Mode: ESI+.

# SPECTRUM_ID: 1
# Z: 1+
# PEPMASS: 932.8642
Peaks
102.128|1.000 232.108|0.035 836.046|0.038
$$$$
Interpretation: Best ion formula, uncertain: C59H114NO6+. Likely class: Glycerolipids.

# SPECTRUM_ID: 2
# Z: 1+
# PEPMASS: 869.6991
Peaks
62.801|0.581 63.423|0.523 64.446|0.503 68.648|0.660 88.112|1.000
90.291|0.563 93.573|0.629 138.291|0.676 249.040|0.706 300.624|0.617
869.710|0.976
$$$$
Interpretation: The ion is C53H98KO6+. Another ion of the same compound would help confirm this. Some main peaks are unassigned, so the spectrum may be mixed.

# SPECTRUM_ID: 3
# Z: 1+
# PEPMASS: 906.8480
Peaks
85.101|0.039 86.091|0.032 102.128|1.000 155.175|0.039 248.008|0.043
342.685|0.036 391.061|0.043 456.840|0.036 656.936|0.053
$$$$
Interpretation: Best ion formula, uncertain: C57H112NO6+.

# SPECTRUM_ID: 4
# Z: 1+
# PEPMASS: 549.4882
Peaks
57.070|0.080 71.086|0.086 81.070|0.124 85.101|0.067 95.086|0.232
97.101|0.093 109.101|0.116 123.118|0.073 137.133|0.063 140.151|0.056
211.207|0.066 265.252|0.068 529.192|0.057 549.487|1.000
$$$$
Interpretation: Best ion formula, uncertain: C35H65O4+.
Assigned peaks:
- 549.487: C35H65O4+ (precursor)
- 265.252: C18H33O+
- 211.207: C14H27O+
- 137.133: C10H17+
- 123.118: C9H15+
- 109.101: C8H13+
- 97.101: C7H13+
- 95.086: C7H11+
- 85.101: C6H13+
- 81.070: C6H9+
- 71.086: C5H11+
- 57.070: C4H9+
Ranked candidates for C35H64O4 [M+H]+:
- (16-methoxy-16-oxohexadecyl) (2E,4E)-octadeca-2,4-dienoate, CCCCCCCCCCCCCC=CC=CC(=O)OCCCCCCCCCCCCCCCC(=O)OC 0.10
- other 0.90

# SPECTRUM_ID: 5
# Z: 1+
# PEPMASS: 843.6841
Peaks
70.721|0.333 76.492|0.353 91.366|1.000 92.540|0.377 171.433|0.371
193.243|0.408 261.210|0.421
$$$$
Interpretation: The ion is C51H96KO6+. Another ion of the same compound would help confirm this. Some main peaks are unassigned, so the spectrum may be mixed.

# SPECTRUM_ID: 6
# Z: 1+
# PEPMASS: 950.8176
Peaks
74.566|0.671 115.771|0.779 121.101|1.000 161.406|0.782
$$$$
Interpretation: Best ion formula, uncertain: C59H109NNaO6+. Another ion of the same compound would help confirm this. Some main peaks are unassigned, so the spectrum may be mixed.

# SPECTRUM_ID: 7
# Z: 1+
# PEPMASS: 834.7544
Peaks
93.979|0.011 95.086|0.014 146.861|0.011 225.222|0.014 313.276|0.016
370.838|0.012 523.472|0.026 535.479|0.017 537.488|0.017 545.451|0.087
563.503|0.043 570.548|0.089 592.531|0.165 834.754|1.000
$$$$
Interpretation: The ion is C52H100NO6+. Likely class: Glycerolipids. This scan alone may not settle the call.
Assigned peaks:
- 834.754: C52H100NO6+ (precursor)
- 592.531: C37H70NO4+
- 570.548: C35H72NO4+
- 563.503: C36H67O4+
- 537.488: C34H65O4+
- 523.472: C33H63O4+
- 313.276: C22H35N+•
- 225.222: C15H29O+
- 95.086: C7H11+

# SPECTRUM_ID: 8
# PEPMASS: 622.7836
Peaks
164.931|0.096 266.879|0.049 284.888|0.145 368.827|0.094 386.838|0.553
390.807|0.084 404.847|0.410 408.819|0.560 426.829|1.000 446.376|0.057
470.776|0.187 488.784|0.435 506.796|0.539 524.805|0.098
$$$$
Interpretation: Likely inorganic or metal-containing ion.

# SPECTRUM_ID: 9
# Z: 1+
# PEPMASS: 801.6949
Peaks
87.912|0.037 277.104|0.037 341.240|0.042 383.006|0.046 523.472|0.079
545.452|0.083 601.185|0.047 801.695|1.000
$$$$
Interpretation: Best ion formula, uncertain: C49H94NaO6+.

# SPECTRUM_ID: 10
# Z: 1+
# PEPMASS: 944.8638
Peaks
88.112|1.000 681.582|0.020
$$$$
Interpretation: Best ion formula, uncertain: C60H114NO6+.

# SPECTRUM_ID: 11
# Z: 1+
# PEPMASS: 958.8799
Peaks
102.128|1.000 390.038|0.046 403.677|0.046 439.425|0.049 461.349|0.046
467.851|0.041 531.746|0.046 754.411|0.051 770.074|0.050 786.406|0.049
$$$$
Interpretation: Best ion formula, uncertain: C61H116NO6+. Likely class: Glycerolipids.

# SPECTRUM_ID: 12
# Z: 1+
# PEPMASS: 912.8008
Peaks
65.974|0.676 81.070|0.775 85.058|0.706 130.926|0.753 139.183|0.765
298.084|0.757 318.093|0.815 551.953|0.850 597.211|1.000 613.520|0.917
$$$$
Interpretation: Best ion formula, uncertain: C58H106NO6+. Some main peaks are unassigned, so the spectrum may be mixed.

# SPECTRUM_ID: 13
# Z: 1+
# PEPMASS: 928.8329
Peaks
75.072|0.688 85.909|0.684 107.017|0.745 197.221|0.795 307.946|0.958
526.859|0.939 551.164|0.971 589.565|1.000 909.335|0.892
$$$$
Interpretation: Best ion formula, uncertain: C57H111NNaO6+. Another ion of the same compound would help confirm this. Some main peaks are unassigned, so the spectrum may be mixed.

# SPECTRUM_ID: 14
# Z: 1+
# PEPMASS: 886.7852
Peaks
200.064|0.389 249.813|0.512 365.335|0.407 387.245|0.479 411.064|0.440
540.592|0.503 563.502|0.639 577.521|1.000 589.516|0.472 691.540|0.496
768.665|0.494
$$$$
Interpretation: Best ion formula, uncertain: C56H104NO6+.

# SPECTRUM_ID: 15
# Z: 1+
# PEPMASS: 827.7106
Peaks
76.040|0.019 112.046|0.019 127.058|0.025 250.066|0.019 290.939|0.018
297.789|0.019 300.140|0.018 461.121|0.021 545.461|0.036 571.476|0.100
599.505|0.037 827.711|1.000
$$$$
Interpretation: The ion is C51H96NaO6+. Another ion of the same compound would help confirm this.

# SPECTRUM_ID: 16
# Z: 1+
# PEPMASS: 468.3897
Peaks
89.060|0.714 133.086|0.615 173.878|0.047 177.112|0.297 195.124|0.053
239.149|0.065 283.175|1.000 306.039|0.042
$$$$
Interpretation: C24H54NO7+; most likely C24H50O7 as [M+NH4]+. No structure assigned. Likely class: Organooxygen compounds.
Assigned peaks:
- 283.175: C12H27O7+ (loss of C12H27N)
- 239.149: C10H23O6+
- 195.124: C8H19O5+
Ranked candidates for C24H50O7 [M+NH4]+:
- Hexaethylene glycol monododecyl ether, CCCCCCCCCCCCOCCOCCOCCOCCOCCOCCO 0.38
- CCCCCCCCCCC(C)OCCOCCOCCOCCOCCOCCO (in silico) 0.05
- other 0.57

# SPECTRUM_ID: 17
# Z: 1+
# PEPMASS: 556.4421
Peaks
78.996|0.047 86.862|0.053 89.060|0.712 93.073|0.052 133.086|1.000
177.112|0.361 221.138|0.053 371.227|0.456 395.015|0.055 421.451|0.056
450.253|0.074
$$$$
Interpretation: Likely Octaethylene glycol monododecyl ether, CCCCCCCCCCCCOCCOCCOCCOCCOCCOCCOCCOCCO or a close isomer (C28H58O9, [M+NH4]+). Likely class: Organooxygen compounds.
Assigned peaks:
- 371.227: C16H35O9+ (loss of C12H27N)
- 221.138: C10H21O5+
- 177.112: C8H17O4+
- 133.086: C6H13O3+
- 89.060: C4H9O2+
Ranked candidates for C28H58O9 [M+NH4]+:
- Octaethylene glycol monododecyl ether, CCCCCCCCCCCCOCCOCCOCCOCCOCCOCCOCCOCCO 0.74
- other 0.26

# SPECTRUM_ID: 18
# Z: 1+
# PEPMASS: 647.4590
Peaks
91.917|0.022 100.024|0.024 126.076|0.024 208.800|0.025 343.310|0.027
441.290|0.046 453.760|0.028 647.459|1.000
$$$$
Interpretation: Best ion formula, uncertain: C42H64O3P+. This scan alone may not settle the call.

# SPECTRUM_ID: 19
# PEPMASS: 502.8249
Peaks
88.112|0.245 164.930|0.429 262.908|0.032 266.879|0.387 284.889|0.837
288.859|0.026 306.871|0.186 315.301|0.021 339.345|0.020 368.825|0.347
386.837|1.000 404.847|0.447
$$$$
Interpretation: Likely inorganic or metal-containing ion.

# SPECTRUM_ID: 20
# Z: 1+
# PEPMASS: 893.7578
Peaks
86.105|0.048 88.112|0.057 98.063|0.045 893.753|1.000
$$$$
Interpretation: The ion is C56H102NaO6+. Another ion of the same compound would help confirm this.

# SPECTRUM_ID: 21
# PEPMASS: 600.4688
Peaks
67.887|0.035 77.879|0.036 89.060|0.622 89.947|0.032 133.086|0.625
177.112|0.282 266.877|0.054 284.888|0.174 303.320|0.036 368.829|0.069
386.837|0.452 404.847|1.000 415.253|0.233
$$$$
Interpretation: Likely Polidocanol, CCCCCCCCCCCCOCCOCCOCCOCCOCCOCCOCCOCCOCCO or a close isomer (C30H62O10, [M+NH4]+). Likely class: Organooxygen compounds.
Assigned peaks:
- 415.253: C18H39O10+ (loss of C12H27N)
- 177.112: C8H17O4+
- 133.086: C6H13O3+
- 89.060: C4H9O2+
Ranked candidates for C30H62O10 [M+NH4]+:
- Polidocanol, CCCCCCCCCCCCOCCOCCOCCOCCOCCOCCOCCOCCOCCO 0.88
- other 0.12

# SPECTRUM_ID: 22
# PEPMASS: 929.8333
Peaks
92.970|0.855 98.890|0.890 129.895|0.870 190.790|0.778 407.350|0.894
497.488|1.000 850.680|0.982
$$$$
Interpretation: Best ion formula, uncertain: C63H109O4+. Some main peaks are unassigned, so the spectrum may be mixed.

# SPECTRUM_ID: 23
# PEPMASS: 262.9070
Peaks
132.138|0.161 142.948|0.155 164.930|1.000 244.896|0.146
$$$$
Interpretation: Likely inorganic or metal-containing ion.

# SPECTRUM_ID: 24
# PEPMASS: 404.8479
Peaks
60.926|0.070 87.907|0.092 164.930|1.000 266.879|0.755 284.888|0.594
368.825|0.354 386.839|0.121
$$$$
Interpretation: Likely inorganic or metal-containing ion.

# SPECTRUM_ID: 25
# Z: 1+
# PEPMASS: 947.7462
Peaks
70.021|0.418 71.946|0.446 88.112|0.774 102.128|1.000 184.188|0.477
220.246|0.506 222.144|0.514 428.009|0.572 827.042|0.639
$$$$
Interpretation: The ion is C59H104KO6+. Another ion of the same compound would help confirm this. Some main peaks are unassigned, so the spectrum may be mixed.

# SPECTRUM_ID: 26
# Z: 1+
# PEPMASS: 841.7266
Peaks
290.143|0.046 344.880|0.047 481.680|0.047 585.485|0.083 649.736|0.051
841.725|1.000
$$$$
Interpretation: The ion is C52H98NaO6+. Another ion of the same compound would help confirm this.

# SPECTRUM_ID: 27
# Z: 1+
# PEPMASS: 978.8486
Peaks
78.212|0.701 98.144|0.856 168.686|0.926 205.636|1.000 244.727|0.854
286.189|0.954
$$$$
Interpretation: Best ion formula, uncertain: C63H112NO6+. This scan alone may not settle the call. Some main peaks are unassigned, so the spectrum may be mixed.

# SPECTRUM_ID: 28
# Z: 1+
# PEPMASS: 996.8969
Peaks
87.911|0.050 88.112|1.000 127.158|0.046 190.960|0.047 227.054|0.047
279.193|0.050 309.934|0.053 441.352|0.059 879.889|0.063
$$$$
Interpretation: Best ion formula, uncertain: C64H118NO6+. Likely class: Glycerolipids.
Assigned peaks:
- 879.889: C61H115O2+ (loss of C3H3NO4)
- 441.352: C33H45+
- 227.054: C10H11O6+

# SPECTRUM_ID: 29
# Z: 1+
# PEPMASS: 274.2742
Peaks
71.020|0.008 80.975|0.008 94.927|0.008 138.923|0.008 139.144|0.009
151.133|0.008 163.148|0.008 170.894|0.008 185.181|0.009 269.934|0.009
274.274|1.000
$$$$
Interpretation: Best ion formula, uncertain: C16H36NO2+.

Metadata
Source: Homo sapiens
Instrument: Thermo Q Exactive Orbitrap
Material: LNCaP AI cells
Strain: LNCaP AI
Method: positive polarity, reversed-phase C18
Extract: butanol-methanol (1:1)
Sample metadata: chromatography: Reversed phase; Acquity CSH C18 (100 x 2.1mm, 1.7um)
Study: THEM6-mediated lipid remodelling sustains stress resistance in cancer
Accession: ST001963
